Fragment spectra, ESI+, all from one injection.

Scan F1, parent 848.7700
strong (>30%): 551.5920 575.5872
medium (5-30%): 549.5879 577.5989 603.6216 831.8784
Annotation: Ion formula C53H102NO6+; adduct and structure open. This scan alone may not settle the call. Elutes at 1670 s.

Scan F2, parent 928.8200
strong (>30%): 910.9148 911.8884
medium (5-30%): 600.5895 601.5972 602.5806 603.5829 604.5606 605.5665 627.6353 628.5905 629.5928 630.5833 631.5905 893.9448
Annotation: Best ion formula, uncertain: C59H108NO6+. What was isolated is the M+2 isotope of that ion. Elutes at 1670 s.

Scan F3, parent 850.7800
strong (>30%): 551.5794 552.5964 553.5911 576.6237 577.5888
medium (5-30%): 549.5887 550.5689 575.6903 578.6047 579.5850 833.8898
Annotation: Best ion formula, uncertain: C53H102NO6+. What was isolated is the M+2 isotope of that ion. Elutes at 1672 s.

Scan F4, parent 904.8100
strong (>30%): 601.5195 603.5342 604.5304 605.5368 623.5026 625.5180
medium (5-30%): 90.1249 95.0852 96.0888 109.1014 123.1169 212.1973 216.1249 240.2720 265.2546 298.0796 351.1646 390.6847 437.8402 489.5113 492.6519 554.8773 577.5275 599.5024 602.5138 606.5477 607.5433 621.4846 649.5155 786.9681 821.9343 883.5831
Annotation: Fragments with one fitting formula: 123.1169 C9H15+, 109.1014 C8H13+, 95.0852 C7H11+. No formula scored well. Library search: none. Elutes at 1673 s.

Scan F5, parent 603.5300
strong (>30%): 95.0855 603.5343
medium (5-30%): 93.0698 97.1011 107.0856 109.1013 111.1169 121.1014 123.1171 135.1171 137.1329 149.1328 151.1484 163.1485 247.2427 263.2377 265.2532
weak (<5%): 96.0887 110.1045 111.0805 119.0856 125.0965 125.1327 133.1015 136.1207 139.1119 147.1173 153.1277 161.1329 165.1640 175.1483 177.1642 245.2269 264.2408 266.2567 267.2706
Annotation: Fragments with one fitting formula: 165.1640 C12H21+, 163.1485 C12H19+, 161.1329 C12H17+, 153.1277 C10H17O+, 151.1484 C11H19+, 149.1328 C11H17+, 147.1173 C11H15+, 139.1119 C9H15O+, 137.1329 C10H17+, 135.1171 C10H15+, 133.1015 C10H13+, 123.1171 C9H15+, 121.1014 C9H13+, 111.1169 C8H15+, 111.0805 C7H11O+, 109.1013 C8H13+, 107.0856 C8H11+, 97.1011 C7H13+, 95.0855 C7H11+, 93.0698 C7H9+. No formula scored well. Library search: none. Elutes at 1674 s.

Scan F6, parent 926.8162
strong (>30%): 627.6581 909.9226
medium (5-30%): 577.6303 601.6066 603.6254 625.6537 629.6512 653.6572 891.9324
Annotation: Ion formula C59H108NO6+; adduct and structure open. This scan alone may not settle the call. Some main peaks are unassigned, so the spectrum may be mixed. Elutes at 1676 s.

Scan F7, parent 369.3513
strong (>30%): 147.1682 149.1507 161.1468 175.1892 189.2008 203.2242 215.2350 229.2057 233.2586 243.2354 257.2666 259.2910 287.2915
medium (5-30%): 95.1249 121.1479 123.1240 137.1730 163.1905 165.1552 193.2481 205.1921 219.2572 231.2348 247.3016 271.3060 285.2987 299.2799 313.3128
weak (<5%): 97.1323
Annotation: Best ion formula, uncertain: C27H45+. This scan alone may not settle the call. Some main peaks are unassigned, so the spectrum may be mixed. Elutes at 1676 s.

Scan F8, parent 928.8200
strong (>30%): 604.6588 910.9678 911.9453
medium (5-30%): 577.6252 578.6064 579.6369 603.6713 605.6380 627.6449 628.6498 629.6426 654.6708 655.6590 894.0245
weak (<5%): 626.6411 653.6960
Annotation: Best ion formula, uncertain: C59H108NO6+. What was isolated is the M+2 isotope of that ion. Elutes at 1681 s.

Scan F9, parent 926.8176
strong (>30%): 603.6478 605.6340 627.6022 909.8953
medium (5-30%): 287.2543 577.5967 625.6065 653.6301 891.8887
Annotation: Best ion formula, uncertain: C59H108NO6+. Elutes at 1685 s.

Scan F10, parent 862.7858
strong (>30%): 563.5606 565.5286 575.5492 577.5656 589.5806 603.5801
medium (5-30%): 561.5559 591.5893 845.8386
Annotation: Ion formula C54H104NO6+; adduct and structure open. This scan alone may not settle the call. Elutes at 1685 s.

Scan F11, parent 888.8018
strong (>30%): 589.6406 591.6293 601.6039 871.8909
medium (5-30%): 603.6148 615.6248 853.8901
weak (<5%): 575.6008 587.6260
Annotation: Best ion formula, uncertain: C56H106NO6+. Elutes at 1686 s.

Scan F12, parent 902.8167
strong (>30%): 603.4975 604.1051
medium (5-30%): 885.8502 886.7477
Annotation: Ion formula C57H108NO6+; adduct and structure open. Some main peaks are unassigned, so the spectrum may be mixed. Elutes at 1687 s.

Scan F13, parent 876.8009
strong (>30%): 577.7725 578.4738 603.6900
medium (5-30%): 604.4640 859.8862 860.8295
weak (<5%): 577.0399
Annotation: Best ion formula, uncertain: C55H106NO6+. This scan alone may not settle the call. Elutes at 1687 s.

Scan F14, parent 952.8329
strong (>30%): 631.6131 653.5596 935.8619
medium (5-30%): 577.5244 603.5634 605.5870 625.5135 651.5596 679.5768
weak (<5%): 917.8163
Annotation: Ion formula C61H110NO6+; adduct and structure open. Elutes at 1687 s.

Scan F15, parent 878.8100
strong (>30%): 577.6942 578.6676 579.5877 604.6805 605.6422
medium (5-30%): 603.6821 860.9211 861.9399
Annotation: Best ion formula, uncertain: C55H106NO6+. What was isolated is the M+2 isotope of that ion. Elutes at 1689 s.

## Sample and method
Organism: Homo sapiens
MS platform: LTQ Velos ETD
Study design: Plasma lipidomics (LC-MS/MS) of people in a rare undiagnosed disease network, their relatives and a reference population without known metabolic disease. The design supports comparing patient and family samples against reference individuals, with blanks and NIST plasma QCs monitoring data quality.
Method: LC-MS/MS lipidomics positive mode
Material: blood plasma
Clinical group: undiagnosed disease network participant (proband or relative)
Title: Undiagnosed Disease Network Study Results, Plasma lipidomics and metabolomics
